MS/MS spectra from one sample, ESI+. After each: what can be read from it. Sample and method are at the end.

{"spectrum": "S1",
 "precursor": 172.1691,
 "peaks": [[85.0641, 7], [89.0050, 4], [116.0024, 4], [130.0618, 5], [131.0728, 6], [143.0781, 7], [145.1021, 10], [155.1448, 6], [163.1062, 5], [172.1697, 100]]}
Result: Ion formula C10H22NO+; adduct and structure open. RT 3.8 min.

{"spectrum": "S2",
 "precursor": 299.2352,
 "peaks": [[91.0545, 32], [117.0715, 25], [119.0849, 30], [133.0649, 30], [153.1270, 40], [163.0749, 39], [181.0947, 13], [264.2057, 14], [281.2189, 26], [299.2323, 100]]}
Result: By mass alone: 119.0849 C9H11+, 91.0545 C7H7+. Often a marker: 91.0545 (benzyl or tropylium); isomers are possible. RT 3.9 min.

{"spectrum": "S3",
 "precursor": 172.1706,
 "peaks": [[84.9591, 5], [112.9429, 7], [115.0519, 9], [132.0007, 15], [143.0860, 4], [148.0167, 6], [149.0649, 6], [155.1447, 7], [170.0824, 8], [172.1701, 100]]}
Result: Best ion formula, uncertain: C10H22NO+. A better scan would help confirm this. RT 3.9 min.

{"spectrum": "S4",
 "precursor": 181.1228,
 "peaks": [[98.0721, 4], [108.9610, 3], [109.1014, 4, "C8H13+ (C3H4O2 lost)"], [135.1159, 11, "C10H15+ (CH2O2 lost)"], [136.1177, 8], [140.0676, 4], [145.1017, 4, "C11H13+ (2 H2O lost)"], [158.0530, 3], [163.1116, 16, "C11H15O+ (H2O lost)"], [181.1214, 100, "C11H17O2+ precursor"]]}
Result: C11H17O2+; most likely C11H16O2 as [M+H]+. No structure assigned. RT 4.0 min.
Candidates for C11H16O2 [M+H]+, with the chance of each: Dihydroactinidiolide, CC1(C)CCCC2(C)OC(=O)C=C12, p=0.44; 3-ethyl-3-methyl-4,5,6,7-tetrahydro-2-benzofuran-1-one, CCC1(C)OC(=O)C2=C1CCCC2, p=0.07; 2,2,3-trimethyl-3,5,6,7-tetrahydro-1-benzofuran-4-one, CC1C2=C(CCCC2=O)OC1(C)C, p=0.04; other, p=0.45

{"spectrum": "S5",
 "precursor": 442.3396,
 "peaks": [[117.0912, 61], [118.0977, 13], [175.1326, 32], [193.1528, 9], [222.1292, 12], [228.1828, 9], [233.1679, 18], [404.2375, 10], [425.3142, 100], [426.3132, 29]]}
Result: Best ion formula, uncertain: C21H48NO8+. A better scan would help confirm this. RT 4.0 min.

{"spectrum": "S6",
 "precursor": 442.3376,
 "peaks": [[117.0913, 71, "C6H13O2+"], [175.1324, 59, "C9H19O3+"], [176.1302, 6], [233.1725, 23], [234.1817, 5], [251.1837, 9, "C12H27O5+"], [425.3108, 100, "C21H45O8+ (NH3 lost)"], [426.3152, 27], [427.3147, 5], [442.3433, 19]]}
Result: Tentatively PPG (7), CC(O)COC(C)COC(C)COC(C)COC(C)COC(C)COC(C)CO or a related isomer (C21H44O8, [M+NH4]+). Class: Organooxygen compounds. RT 4.0 min.
Candidates for C21H44O8 [M+NH4]+, with the chance of each: PPG (7), CC(O)COC(C)COC(C)COC(C)COC(C)COC(C)COC(C)CO, p=0.23; OCCCOCCCOCCCOCCCOCCCOCCCOCCCO, p=0.10; CC(O)COCC(C)OCC(C)OCC(C)OCC(C)OCC(C)OCC(C)O, p=0.05; other, p=0.62

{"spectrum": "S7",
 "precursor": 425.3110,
 "peaks": [[115.0736, 7], [117.0912, 100, "C6H13O2+"], [123.1165, 7, "C9H15+"], [175.0695, 8], [175.1317, 32, "C9H19O3+"], [176.1380, 7], [224.1283, 6], [233.1751, 21, "C12H25O4+"], [339.0504, 6], [425.3082, 29, "C21H45O8+ precursor"]]}
Result: Likely PPG (7), CC(O)COC(C)COC(C)COC(C)COC(C)COC(C)COC(C)CO (C21H44O8, [M+H]+). Class: Organooxygen compounds. RT 4.0 min.
Candidates for C21H44O8 [M+H]+, with the chance of each: PPG (7), CC(O)COC(C)COC(C)COC(C)COC(C)COC(C)COC(C)CO, p=0.85; other, p=0.15

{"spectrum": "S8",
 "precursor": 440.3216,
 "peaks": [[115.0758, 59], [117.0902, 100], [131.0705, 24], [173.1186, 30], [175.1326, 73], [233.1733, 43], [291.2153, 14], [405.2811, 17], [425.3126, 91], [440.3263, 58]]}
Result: Tentative formulas, best first: C21H46NO8+ 0.50. Under C21H46NO8+: main product ions: 291.2153 C15H31O5+, 233.1733 C12H25O4+, 175.1326 C9H19O3+, 131.0705 C6H11O3+, 117.0902 C6H13O2+, 115.0758 C6H11O2+. RT 4.1 min.

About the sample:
Mass spectrometer: maXis
Study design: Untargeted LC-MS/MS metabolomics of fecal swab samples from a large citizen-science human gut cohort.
Run type: blank
Dataset: AmericanGut3K dataset
